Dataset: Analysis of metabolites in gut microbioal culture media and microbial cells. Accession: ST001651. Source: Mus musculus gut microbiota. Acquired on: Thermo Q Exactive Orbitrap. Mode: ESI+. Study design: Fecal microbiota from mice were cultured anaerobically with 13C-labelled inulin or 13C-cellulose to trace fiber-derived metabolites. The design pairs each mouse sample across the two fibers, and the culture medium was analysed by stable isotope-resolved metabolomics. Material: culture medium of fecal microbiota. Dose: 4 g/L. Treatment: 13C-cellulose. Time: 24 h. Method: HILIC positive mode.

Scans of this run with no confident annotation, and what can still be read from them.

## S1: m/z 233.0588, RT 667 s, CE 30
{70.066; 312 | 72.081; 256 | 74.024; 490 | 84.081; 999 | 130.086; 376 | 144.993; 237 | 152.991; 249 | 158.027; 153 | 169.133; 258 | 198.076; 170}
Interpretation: Best ion formula, uncertain: C8H13N2O4S+. Another ion of the same compound would help confirm this.
Peaks: m/z 70.066 C4H8N+ (C4H5NO4S lost) | m/z 72.081 C4H10N+ (C4H3NO4S lost) | m/z 74.024 C2H4NO2+ (C6H9NO2S lost) | m/z 84.081 C5H10N+ (C3H3NO4S lost) | m/z 130.086 C6H12NO2+ (C2HNO2S lost) | m/z 158.027 C6H8NO2S+ (C2H5NO2 lost)

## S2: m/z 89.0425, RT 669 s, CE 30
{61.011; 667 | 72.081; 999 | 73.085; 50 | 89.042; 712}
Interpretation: Mass differences fit C2H4 to 61.011.

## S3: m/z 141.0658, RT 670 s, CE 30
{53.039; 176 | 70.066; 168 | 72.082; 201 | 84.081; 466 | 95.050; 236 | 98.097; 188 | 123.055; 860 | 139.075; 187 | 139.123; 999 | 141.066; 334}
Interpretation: C6H9N2O2+; most likely C6H8N2O2 as [M+H]+. No structure assigned. The spectrum may be mixed.

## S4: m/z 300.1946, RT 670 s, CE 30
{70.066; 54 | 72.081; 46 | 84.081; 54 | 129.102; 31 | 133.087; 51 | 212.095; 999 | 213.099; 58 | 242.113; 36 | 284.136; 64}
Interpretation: Small ions: 84.081 C5H10N+, 70.066 C4H8N+.

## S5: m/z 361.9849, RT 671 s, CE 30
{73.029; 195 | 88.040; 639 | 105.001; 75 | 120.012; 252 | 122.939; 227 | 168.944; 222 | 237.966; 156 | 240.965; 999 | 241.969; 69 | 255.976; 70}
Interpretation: Small ions: 88.040 C3H6NO2+, 73.029 C3H5O2+.

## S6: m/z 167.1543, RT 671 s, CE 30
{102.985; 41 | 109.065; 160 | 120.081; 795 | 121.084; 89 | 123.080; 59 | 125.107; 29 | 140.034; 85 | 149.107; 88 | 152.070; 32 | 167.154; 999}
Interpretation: Best ion formula, uncertain: C10H19N2+. The call may need more than this one scan.

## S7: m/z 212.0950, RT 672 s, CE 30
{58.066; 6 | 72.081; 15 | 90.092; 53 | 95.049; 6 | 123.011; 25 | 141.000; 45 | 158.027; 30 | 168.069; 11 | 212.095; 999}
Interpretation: Best ion formula, uncertain: C7H18NO4S+. Class: Organic sulfonic acids and derivatives.
Ranked candidates for C7H17NO4S [M+H]+: C[N+](C)(CCO)CCCS(=O)(=O)[O-] (0.28) | CCN(CCO)CCCS(=O)(=O)O (in silico) (0.03) | something else (0.69)
Peaks: m/z 58.066 C3H8N+ (C4H10O4S lost) | m/z 72.081 C4H10N+ (C3H8O4S lost) | m/z 90.092 C4H12NO+ (C3H6O3S lost) | m/z 95.049 C6H7O+ (CH11NO3S lost) | m/z 123.011 C3H7O3S+ (C4H11NO lost) | m/z 168.069 C5H14NO3S+ (C2H4O lost) | m/z 212.095 C7H18NO4S+ precursor

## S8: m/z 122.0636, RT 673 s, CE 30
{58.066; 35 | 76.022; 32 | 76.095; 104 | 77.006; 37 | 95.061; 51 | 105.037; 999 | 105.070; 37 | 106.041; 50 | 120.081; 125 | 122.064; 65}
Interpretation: Best ion formula, uncertain: C4H12NOS+. The call may need more than this one scan. The spectrum may be mixed.
Peaks: m/z 105.037 C4H9OS+ (NH3 lost) | m/z 122.064 C4H12NOS+ precursor

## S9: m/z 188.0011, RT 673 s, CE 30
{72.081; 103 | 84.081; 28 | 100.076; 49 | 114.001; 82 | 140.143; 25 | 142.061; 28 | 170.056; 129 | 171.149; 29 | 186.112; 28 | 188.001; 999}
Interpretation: Mass differences fit C2H2O3 to 114.001.

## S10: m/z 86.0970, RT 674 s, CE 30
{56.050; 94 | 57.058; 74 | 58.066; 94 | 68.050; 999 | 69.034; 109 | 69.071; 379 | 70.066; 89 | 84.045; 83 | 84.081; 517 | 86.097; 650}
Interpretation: Best ion formula, uncertain: C5H12N+.

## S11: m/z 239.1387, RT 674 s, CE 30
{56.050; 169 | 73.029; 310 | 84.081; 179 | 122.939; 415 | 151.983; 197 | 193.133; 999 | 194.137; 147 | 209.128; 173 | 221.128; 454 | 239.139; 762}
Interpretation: Best ion formula, uncertain: C12H19N2O3+.
Peaks: m/z 56.050 C3H6N+ (C9H13NO3 lost) | m/z 73.029 C3H5O2+ (C9H14N2O lost) | m/z 84.081 C5H10N+ (C7H9NO3 lost) | m/z 193.133 C11H17N2O+ (CH2O2 lost) | m/z 209.128 C11H17N2O2+ (CH2O lost) | m/z 221.128 C12H17N2O2+ (H2O lost) | m/z 239.139 C12H19N2O3+ precursor

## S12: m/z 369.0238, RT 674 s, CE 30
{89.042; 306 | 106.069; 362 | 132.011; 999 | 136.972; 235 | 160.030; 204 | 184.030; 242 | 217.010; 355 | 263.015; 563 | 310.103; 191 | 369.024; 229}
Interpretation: Formula candidates: C10H13N2O11S+ (92% of fragment height).

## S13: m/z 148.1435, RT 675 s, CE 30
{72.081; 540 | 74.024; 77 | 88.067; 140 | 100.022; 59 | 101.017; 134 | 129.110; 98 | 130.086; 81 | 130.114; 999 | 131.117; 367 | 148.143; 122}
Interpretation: Small ions: 72.081 C4H10N+. The spectrum may be mixed.

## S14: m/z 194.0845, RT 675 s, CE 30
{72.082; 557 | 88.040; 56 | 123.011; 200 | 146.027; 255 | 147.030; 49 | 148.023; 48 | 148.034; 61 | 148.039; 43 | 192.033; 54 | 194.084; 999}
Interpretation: Best ion formula, uncertain: C7H16NO3S+.
Ranked candidates for C7H17NO4S [M+H-H2O]+: 3-[2-hydroxypropyl(methyl)amino]propane-1-sulfonic acid, CC(O)CN(C)CCCS(=O)(=O)O (0.14) | C[N+](C)(CCO)CCCS(=O)(=O)[O-] (0.03) | something else (0.83)
Peaks: m/z 72.082 C4H10N+ (C3H6O3S lost) | m/z 88.040 C3H6NO2+ (C4H10OS lost) | m/z 123.011 C3H7O3S+ (C4H9N lost) | m/z 146.027 C5H8NO2S+ (C2H8O lost) | m/z 194.084 C7H16NO3S+ precursor

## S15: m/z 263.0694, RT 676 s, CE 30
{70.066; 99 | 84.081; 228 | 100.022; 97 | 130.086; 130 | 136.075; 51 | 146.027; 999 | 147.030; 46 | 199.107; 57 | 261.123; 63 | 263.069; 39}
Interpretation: C9H15N2O5S+; most likely C9H14N2O5S as [M+H]+. No structure assigned. Class: Carboxylic acids and derivatives.
Peaks: m/z 70.066 C4H8N+ (C5H7NO5S lost) | m/z 84.081 C5H10N+ (C4H5NO5S lost) | m/z 100.022 C4H6NS+ (C5H9NO5 lost) | m/z 130.086 C6H12NO2+ (C3H3NO3S lost) | m/z 136.075 C8H10NO+ (CH5NO4S lost) | m/z 146.027 C5H8NO2S+ (C4H7NO3 lost) | m/z 199.107 C9H15N2O3+ (O2S lost) | m/z 263.069 C9H15N2O5S+ precursor

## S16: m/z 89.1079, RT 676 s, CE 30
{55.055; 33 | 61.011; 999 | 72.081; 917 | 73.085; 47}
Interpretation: Mass differences fit NH3 to 72.081. Small ions: 72.081 C4H10N+. The spectrum may be mixed.

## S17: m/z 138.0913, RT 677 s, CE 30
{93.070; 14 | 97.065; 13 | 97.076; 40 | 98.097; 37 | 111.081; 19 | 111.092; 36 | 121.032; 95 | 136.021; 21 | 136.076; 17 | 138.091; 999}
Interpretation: Composition C8H12NO+; not identified further.

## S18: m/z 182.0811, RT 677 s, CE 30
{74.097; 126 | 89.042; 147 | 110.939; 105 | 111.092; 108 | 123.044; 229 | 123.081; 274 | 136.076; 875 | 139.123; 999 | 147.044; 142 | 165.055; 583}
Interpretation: Composition C9H12NO3+; not identified further. The spectrum may be mixed.
Peaks: m/z 123.044 C7H7O2+ (C2H5NO lost) | m/z 123.081 C8H11O+ (CHNO2 lost) | m/z 136.076 C8H10NO+ (CH2O2 lost) | m/z 147.044 C9H7O2+ (H2O + NH3 lost) | m/z 165.055 C9H9O3+ (NH3 lost)

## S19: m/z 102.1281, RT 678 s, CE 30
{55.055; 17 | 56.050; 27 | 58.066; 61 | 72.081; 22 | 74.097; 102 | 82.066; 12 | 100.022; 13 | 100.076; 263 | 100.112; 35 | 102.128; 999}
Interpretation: Best ion formula, uncertain: C6H16N+.

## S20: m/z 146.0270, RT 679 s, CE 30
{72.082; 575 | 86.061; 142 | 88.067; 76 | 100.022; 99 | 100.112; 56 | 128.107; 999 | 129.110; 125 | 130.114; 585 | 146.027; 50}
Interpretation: Composition C5H8NO2S+; not identified further. Possibly formed in the source. Much of the strong signal is not assigned to this ion. The spectrum may be mixed.

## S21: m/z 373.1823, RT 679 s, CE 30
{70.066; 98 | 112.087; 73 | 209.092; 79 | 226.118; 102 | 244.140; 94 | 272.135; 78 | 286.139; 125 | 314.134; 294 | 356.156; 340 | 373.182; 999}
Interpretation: Mass differences fit NH3 to 356.156, C5H7NO3 to 244.140. Formula candidates: C14H25N6O6+ (89% of fragment height). If right, neutral C14H24N6O6, [M+H]+. If C14H25N6O6+: peaks explained: 356.156 C14H22N5O6+, 314.134 C13H20N3O6+, 286.139 C12H20N3O5+, 272.135 C10H18N5O4+, 244.140 C9H18N5O3+, 226.118 C10H16N3O3+, 209.092 C10H13N2O3+, 112.087 C5H10N3+, 70.066 C4H8N+.

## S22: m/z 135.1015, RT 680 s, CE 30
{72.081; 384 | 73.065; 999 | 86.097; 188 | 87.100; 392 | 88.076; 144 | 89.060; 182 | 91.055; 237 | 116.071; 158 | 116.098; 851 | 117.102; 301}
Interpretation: Mass differences fit C2H6O to 89.060. Small ions: 89.060 C4H9O2+, 88.076 C4H10NO+, 86.097 C5H12N+, 73.065 C4H9O+, 72.081 C4H10N+. Commonly read as 89.060 (polyethylene glycol unit), 86.097 (leucine or isoleucine immonium), though other structures fit.

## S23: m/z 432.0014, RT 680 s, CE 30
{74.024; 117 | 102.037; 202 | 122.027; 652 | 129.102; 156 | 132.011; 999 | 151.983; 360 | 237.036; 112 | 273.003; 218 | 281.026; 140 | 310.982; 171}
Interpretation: Small ions: 129.102 C6H13N2O+, 74.024 C2H4NO2+. Formula candidates: C10H14N3O12S2+ (100% of fragment height).

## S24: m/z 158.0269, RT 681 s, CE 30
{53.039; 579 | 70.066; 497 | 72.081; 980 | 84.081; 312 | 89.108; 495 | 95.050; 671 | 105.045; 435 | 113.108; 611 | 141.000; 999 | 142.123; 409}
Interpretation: [M+H]+ of C6H7NO2S; probably Benzenesulfonamide, NS(=O)(=O)c1ccccc1 or a near isomer. Much of the strong signal is not assigned to this ion.

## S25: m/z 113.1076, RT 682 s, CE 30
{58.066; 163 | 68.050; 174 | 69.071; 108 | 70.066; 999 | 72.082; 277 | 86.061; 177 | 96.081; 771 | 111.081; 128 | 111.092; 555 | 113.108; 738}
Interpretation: C6H13N2+; most likely C6H12N2 as [M+H]+. No structure assigned.
Peaks: m/z 58.066 C3H8N+ (C3H5N lost) | m/z 68.050 C4H6N+ (C2H7N lost) | m/z 69.071 C5H9+ (CH4N2 lost) | m/z 70.066 C4H8N+ (C2H5N lost) | m/z 72.082 C4H10N+ (C2H3N lost) | m/z 96.081 C6H10N+ (NH3 lost) | m/z 113.108 C6H13N2+ precursor

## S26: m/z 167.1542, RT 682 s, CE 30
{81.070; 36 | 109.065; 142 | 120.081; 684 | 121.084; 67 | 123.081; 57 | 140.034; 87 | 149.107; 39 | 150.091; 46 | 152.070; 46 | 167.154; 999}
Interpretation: Composition C10H19N2+; not identified further. Another ion of the same compound would help confirm this.

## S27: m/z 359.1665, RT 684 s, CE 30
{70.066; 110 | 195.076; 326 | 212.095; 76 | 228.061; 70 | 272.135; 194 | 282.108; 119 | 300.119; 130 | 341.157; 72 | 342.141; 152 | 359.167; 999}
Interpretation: C13H23N6O6+; most likely C13H22N6O6 as [M+H]+. No structure assigned. A better scan would help confirm this.
Ranked candidates for C13H22N6O6 [M+H]+: NC(N)=NCCCC1NC(=O)C(CC(=O)NC(CO)C(=O)O)NC1=O (in silico) (0.10) | something else (0.90)
Peaks: m/z 70.066 C4H8N+ | m/z 195.076 C9H11N2O3+ (C4H12N4O3 lost) | m/z 228.061 C8H10N3O5+ (C5H13N3O lost) | m/z 272.135 C10H18N5O4+ (C3H5NO2 lost) | m/z 282.108 C12H16N3O5+ (CH7N3O lost) | m/z 300.119 C12H18N3O6+ (CH5N3 lost) | m/z 341.157 C13H21N6O5+ (H2O lost) | m/z 342.141 C13H20N5O6+ (NH3 lost) | m/z 359.167 C13H23N6O6+ precursor

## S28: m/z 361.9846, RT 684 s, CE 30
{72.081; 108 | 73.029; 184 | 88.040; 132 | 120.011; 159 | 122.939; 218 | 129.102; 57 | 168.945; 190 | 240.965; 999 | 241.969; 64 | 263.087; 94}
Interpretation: Small ions: 129.102 C6H13N2O+, 88.040 C3H6NO2+, 73.029 C3H5O2+, 72.081 C4H10N+. Formula candidates: C8H12NO11S2+ (73% of fragment height).

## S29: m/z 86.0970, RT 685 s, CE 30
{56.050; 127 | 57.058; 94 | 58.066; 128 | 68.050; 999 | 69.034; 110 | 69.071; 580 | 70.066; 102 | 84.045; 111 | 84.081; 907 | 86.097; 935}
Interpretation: C5H12N+; most likely C5H11N as [M+H]+. No structure assigned.

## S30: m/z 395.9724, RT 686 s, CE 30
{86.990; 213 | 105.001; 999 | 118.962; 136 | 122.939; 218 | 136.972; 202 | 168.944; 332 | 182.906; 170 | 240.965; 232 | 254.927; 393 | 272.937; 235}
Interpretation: Reads as inorganic or metal-containing ion.

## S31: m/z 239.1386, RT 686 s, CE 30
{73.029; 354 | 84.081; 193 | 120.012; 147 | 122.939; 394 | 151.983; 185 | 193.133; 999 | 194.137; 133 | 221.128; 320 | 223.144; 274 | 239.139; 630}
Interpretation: Best ion formula, uncertain: C12H19N2O3+.
Peaks: m/z 73.029 C3H5O2+ (C9H14N2O lost) | m/z 84.081 C5H10N+ (C7H9NO3 lost) | m/z 193.133 C11H17N2O+ (CH2O2 lost) | m/z 221.128 C12H17N2O2+ (H2O lost) | m/z 239.139 C12H19N2O3+ precursor

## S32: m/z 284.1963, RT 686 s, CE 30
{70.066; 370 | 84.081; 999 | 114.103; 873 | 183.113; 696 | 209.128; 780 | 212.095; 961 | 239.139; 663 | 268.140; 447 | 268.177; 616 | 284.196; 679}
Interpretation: Best ion formula, uncertain: C14H26N3O3+. The call may need more than this one scan.
Peaks: m/z 70.066 C4H8N+ | m/z 84.081 C5H10N+ | m/z 114.103 C5H12N3+ (C9H14O3 lost) | m/z 183.113 C9H15N2O2+ (C5H11NO lost) | m/z 209.128 C11H17N2O2+ (C3H9NO lost) | m/z 239.139 C12H19N2O3+ (C2H7N lost) | m/z 284.196 C14H26N3O3+ precursor

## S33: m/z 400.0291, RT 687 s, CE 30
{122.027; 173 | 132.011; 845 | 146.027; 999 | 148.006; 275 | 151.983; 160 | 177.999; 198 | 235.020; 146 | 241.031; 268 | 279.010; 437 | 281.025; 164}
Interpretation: C11H18N3O7S3+; most likely C11H17N3O7S3 as [M+H]+. No structure assigned. A better scan would help confirm this.
Ranked candidates for C11H17N3O7S3 [M+H]+: NC(CSSCC(NC(=O)C1CSC(C(=O)O)N1)C(=O)O)C(=O)O (in silico) (0.10) | something else (0.90)
Peaks: m/z 122.027 C3H8NO2S+ | m/z 132.011 C4H6NO2S+ | m/z 146.027 C5H8NO2S+ | m/z 148.006 C4H6NO3S+ | m/z 235.020 C7H11N2O3S2+ (C4H7NO4S lost) | m/z 241.031 C6H13N2O4S2+ (C5H5NO3S lost) | m/z 279.010 C8H11N2O5S2+ (C3H7NO2S lost) | m/z 281.025 C8H13N2O5S2+ (C3H5NO2S lost)

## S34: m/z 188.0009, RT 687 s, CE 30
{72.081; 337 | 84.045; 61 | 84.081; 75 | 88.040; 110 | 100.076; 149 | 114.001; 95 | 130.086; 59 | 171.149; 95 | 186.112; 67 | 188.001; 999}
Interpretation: Mass differences fit C2H2O3 to 114.001. Small ions: 84.045 C4H6NO+. Commonly read as 84.045 (glutamate or glutamine fragment), though other structures fit.
